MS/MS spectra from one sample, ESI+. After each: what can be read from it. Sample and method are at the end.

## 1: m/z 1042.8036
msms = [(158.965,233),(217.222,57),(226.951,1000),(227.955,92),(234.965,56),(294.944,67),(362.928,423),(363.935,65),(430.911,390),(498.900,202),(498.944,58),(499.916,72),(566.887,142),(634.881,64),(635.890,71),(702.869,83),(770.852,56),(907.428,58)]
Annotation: Likely salt cluster ion: C15H11O26F6Na14+. Observed at 9.6 min.

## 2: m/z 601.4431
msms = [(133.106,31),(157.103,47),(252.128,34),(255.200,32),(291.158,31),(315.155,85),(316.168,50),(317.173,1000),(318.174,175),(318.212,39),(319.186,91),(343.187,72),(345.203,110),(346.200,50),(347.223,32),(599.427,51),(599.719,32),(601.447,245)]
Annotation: Tentative composition C37H61O6+. A better scan would help confirm this. Observed at 8.6 min.
Annotated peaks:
- 317.173 C19H25O4+
- 601.447 C37H61O6+ precursor

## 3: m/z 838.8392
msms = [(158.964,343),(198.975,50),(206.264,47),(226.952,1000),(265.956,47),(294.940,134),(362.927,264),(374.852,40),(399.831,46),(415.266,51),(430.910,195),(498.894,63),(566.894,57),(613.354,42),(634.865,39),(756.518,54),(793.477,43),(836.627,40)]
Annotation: Likely salt cluster ion: C12H8O20F6Na11+. Observed at 9.6 min.

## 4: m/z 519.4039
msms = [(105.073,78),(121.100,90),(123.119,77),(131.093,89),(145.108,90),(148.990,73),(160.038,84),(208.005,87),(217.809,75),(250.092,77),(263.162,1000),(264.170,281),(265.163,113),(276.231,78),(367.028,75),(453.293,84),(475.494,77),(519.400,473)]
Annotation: Tentative composition C32H55O5+. Observed at 8.7 min.

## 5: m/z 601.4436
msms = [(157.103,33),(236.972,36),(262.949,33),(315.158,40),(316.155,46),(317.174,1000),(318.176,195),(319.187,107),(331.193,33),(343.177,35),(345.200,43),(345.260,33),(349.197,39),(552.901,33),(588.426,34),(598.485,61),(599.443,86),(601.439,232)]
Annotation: Tentative composition C37H61O6+. A better scan would help confirm this. Observed at 8.6 min.
Annotated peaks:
- 315.158 C19H23O4+
- 317.174 C19H25O4+
- 601.439 C37H61O6+ precursor

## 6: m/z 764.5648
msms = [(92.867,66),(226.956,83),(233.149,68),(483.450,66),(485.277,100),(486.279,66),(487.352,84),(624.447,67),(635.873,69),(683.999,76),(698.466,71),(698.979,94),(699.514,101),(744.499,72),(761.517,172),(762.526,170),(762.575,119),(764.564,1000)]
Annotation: Tentative composition C42H79NNaO9+. Another ion of the same compound would help confirm this. Observed at 8.8 min.

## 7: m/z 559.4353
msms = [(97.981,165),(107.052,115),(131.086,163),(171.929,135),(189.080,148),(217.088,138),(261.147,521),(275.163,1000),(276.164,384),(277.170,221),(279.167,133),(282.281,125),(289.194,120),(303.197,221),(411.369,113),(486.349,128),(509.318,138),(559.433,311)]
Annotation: The ion is C35H59O5+. A better scan would help confirm this. Some main peaks are unassigned, so the spectrum may be mixed. Observed at 8.7 min.

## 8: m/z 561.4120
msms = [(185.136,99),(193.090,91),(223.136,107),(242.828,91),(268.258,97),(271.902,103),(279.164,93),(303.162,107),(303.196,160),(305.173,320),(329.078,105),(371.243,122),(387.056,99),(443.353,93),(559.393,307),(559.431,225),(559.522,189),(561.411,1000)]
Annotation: Tentative composition C34H57O6+. A better scan would help confirm this. Observed at 8.4 min.

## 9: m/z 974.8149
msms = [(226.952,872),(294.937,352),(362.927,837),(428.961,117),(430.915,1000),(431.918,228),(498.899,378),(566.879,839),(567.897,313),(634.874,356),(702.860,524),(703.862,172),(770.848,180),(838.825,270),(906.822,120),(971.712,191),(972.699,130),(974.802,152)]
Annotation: Tentative composition C63H108NO6+. Some main peaks are unassigned, so the spectrum may be mixed. Observed at 9.6 min.

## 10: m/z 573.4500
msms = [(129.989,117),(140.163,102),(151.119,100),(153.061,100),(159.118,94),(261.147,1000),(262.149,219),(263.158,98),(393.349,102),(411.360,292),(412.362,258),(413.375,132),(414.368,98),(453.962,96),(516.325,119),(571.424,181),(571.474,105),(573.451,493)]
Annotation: Tentative composition C36H61O5+. Observed at 9.0 min.
Annotated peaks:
- 261.147 C16H21O3+
- 411.360 C29H47O+
- 413.375 C29H49O+
- 573.451 C36H61O5+ precursor

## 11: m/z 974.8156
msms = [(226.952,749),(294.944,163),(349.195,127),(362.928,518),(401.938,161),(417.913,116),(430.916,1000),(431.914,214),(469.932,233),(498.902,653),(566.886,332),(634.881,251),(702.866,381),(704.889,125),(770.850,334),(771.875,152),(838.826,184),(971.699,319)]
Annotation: Tentative composition C63H108NO6+. Some main peaks are unassigned, so the spectrum may be mixed. Observed at 9.6 min.

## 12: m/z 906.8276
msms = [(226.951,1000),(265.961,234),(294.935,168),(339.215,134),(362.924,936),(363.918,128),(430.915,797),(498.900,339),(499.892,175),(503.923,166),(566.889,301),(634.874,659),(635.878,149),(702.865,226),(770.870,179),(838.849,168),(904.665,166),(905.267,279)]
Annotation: Likely salt cluster ion: C13H13O26Na14+. Observed at 9.5 min.

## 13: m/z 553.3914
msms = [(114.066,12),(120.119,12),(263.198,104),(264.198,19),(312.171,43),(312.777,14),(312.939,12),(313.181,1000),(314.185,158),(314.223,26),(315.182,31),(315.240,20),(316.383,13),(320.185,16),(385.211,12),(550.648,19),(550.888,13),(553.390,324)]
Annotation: Tentative composition C30H58NaO5S+. Observed at 8.7 min.
Annotated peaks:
- 263.198 C15H28NaO2+
- 313.181 C15H30NaO3S+
- 553.390 C30H58NaO5S+ precursor
Candidates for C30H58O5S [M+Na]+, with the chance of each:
- Didodecyl 3,3'-sulphinylbispropionate, CCCCCCCCCCCCOC(=O)CC[S+]([O-])CCC(=O)OCCCCCCCCCCCC: 37%
- not listed: 63%

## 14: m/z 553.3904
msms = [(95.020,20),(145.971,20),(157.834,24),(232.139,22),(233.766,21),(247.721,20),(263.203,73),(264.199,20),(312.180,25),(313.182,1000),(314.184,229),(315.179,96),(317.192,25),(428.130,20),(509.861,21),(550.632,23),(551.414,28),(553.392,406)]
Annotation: Tentative composition C30H58NaO5S+. Observed at 8.7 min.
Annotated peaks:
- 263.203 C14H31O2S+
- 553.392 C30H58NaO5S+ precursor
Candidates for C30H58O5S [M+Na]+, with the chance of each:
- Didodecyl 3,3'-sulphinylbispropionate, CCCCCCCCCCCCOC(=O)CC[S+]([O-])CCC(=O)OCCCCCCCCCCCC: 35%
- not listed: 65%

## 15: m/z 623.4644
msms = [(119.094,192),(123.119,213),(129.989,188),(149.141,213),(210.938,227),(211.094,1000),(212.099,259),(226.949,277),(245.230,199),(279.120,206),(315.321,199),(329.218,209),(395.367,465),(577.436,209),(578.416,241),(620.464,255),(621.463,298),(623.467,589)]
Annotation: Fragments with one fitting formula: 149.141 C5H17N4O+. Formula: undetermined. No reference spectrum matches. Observed at 8.9 min.

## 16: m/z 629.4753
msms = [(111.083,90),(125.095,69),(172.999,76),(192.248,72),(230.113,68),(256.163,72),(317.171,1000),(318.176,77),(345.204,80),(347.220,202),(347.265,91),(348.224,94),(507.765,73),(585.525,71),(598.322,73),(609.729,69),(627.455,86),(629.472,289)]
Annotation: Tentative composition C39H65O6+. A better scan would help confirm this. Observed at 9.4 min.

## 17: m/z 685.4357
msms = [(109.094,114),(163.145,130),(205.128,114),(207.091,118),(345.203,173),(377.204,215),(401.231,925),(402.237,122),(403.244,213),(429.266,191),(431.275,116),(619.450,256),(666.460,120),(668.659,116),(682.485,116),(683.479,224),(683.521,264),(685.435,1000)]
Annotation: The ion is C42H63NaO4P+. Another ion of the same compound would help confirm this. Observed at 8.6 min.

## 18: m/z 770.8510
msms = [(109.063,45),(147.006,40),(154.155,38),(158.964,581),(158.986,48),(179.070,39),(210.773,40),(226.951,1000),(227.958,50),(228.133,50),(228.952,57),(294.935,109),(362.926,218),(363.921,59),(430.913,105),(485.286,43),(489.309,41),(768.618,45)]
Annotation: Likely salt cluster ion: C11H7O18F6Na10+. Observed at 9.6 min.

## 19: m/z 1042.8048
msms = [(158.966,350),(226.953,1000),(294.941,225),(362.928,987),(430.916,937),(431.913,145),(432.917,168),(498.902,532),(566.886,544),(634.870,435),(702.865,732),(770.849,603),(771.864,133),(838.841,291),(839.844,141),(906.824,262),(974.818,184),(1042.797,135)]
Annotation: Tentative composition C64H109NNaO8+. Another ion of the same compound would help confirm this. Some main peaks are unassigned, so the spectrum may be mixed. Observed at 9.6 min.

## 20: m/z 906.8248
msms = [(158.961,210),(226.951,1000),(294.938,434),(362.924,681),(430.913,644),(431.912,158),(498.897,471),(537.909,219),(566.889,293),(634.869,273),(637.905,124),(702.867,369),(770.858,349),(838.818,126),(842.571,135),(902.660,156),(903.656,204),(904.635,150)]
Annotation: Likely salt cluster ion: C13H13O26Na14+. Observed at 9.5 min.

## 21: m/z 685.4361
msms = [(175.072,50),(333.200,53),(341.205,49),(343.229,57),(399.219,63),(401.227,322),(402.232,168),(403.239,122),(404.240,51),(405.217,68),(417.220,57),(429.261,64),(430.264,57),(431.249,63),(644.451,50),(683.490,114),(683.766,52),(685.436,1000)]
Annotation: The ion is C42H63NaO4P+. Another ion of the same compound would help confirm this. Observed at 8.6 min.

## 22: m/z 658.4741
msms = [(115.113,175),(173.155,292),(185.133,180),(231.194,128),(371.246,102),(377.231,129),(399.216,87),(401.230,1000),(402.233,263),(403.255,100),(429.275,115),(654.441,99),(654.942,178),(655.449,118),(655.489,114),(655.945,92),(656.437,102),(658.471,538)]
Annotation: Fragments with one fitting formula: 173.155 C10H21O2+, 115.113 C7H15O+. Formula: undetermined. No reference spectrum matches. Observed at 8.6 min.

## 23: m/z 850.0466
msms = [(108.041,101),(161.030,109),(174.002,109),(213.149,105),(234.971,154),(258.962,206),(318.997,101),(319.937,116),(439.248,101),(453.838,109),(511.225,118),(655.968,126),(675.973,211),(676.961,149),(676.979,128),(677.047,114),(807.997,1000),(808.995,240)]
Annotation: Neutral losses: C3H6 to 807.997. Formula: undetermined. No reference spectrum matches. Observed at 10.0 min.

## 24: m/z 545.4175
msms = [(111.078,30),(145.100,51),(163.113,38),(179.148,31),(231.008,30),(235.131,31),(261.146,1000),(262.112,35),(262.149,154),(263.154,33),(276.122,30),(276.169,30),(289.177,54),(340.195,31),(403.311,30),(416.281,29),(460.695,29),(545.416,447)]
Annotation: Tentative composition C32H58NaO5+. Observed at 8.4 min.
Annotated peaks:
- 261.146 C14H22NaO3+
- 289.177 C16H26NaO3+
- 545.416 C32H58NaO5+ precursor

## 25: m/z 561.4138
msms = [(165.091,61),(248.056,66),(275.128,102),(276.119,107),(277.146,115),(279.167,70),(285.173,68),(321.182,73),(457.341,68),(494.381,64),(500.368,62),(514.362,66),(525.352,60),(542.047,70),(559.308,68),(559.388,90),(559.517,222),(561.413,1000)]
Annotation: Tentative composition C34H57O6+. A better scan would help confirm this. Observed at 8.5 min.

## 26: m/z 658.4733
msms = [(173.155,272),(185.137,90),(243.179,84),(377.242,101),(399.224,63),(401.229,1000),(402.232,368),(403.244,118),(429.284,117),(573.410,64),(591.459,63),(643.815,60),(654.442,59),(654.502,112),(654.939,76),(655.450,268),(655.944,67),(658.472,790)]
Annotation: Tentative composition C38H66NaO7+. What was isolated is the M+1 isotope of that ion. Observed at 8.5 min.

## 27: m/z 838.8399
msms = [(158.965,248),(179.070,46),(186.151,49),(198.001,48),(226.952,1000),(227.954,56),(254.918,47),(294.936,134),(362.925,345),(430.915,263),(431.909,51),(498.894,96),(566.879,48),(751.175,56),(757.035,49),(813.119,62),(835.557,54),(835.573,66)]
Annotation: Likely salt cluster ion: C12H12O24Na13+. Observed at 9.5 min.

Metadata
Species named by the depositors: Homo sapiens
Instrument: maXis
Study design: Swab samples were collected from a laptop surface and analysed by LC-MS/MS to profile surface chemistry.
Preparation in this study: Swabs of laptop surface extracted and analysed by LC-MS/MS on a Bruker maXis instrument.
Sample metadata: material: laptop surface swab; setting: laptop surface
Dataset: laptop v3
Tags: Laptop
